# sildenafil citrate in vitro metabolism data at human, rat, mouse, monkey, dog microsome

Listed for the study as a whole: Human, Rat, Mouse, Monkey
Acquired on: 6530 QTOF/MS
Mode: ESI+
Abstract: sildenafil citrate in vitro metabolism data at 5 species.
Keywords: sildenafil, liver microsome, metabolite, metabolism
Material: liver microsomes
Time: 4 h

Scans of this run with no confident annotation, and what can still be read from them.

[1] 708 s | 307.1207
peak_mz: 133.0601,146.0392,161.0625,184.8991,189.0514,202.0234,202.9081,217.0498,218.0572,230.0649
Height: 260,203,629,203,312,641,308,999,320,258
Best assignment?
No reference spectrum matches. No confident formula. Mass differences fit C6H10O4 to 161.0625.

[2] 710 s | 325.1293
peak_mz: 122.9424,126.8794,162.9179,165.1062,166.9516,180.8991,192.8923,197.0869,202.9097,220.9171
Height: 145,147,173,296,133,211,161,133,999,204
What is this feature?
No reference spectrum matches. No confident formula.

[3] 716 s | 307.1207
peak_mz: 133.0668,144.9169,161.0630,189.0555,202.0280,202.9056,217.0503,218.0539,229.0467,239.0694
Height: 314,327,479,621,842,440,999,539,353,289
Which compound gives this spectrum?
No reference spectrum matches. No confident formula. Mass differences fit C6H10O4 to 161.0630.
